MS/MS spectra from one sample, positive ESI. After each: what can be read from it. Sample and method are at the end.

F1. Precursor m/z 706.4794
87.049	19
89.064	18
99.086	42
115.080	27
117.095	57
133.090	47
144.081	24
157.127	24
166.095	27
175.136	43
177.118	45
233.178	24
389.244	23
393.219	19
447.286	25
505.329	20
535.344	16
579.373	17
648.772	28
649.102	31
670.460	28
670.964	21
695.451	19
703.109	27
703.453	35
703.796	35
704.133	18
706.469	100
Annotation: Mass differences fit 2 H2O to 670.460. Observed at 531 s.

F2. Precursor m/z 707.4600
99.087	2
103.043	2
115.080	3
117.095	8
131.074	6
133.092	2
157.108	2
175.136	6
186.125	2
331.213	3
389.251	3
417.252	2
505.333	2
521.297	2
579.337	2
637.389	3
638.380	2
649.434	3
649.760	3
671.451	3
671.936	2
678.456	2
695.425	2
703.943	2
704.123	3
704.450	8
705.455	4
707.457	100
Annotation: Ion formula probably C34H68NaO13+. A better scan would help confirm this. Observed at 489 s.

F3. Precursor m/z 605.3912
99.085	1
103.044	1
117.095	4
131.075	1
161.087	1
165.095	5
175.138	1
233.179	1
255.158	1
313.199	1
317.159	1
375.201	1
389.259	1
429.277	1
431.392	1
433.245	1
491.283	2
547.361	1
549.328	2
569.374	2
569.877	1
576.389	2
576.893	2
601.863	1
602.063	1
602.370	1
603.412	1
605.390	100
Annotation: Mass differences fit C4H8 to 549.328. Observed at 461 s.

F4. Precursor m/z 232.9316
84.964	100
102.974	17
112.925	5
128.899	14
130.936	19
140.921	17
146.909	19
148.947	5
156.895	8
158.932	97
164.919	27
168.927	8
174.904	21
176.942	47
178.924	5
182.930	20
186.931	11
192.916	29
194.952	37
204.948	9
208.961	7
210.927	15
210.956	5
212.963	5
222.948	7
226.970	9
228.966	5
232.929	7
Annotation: Reads as inorganic or metal-containing ion. Confidence 0.80. Observed at 749 s.

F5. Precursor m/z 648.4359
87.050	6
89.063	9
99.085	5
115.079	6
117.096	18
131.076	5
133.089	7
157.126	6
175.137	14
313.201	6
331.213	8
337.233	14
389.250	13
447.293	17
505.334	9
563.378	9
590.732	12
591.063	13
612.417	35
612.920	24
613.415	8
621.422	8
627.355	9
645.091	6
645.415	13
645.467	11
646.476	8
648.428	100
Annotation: Mass differences fit HCN to 621.422, 2 H2O to 612.417. Observed at 504 s.

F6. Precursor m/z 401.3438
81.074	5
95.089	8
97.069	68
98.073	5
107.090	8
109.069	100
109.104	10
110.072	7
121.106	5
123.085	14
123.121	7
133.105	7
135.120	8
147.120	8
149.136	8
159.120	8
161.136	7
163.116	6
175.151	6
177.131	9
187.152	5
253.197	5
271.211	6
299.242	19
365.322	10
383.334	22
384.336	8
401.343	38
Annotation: Likely formula C27H44O2 ([M+H]+, ion C27H45O2+). Some main peaks are unassigned, so the spectrum may be mixed. Observed at 487 s.

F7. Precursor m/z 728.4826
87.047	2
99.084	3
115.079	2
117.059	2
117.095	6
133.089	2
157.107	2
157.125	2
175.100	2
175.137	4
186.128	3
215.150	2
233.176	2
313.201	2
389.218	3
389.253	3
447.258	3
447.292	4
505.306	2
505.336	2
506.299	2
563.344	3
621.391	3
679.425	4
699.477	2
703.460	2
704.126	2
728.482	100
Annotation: No annotation. Observed at 518 s.

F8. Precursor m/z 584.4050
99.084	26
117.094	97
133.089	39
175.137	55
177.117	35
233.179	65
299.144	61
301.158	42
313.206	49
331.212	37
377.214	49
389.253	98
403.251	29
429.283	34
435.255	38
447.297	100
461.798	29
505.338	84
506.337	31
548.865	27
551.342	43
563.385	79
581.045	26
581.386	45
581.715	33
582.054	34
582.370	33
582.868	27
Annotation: Ion formula probably C28H58NO11+. This spectrum alone may not be enough to confirm it. Some main peaks are unassigned, so the spectrum may be mixed. Observed at 536 s.

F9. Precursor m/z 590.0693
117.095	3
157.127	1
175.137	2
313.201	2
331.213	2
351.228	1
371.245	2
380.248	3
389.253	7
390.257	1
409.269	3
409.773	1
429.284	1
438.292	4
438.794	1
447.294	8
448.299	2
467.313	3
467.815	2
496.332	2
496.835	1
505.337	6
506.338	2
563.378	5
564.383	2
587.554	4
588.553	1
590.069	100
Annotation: Reads as inorganic or metal-containing ion. A better scan would help confirm this. Confidence 0.78. Observed at 599 s.

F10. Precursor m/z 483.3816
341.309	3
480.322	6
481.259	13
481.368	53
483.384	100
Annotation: Ion formula probably C30H52NaO3+. A better scan would help confirm this. Observed at 487 s.

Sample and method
Species: Mus musculus
Instrument: impact
Study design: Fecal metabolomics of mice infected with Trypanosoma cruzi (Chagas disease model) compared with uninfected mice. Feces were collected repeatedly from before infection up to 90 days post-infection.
Run details: time: day 10 post-infection; treatment: Trypanosoma cruzi infection (CL+Luc); infection phase: post; extract: 50% methanol; latitude and longitude as deposited: 32.84 N, 117.26 W; health: Chagas disease (infected); material: feces; method: LC-MS C18 positive ESI, maXis Impact
Repository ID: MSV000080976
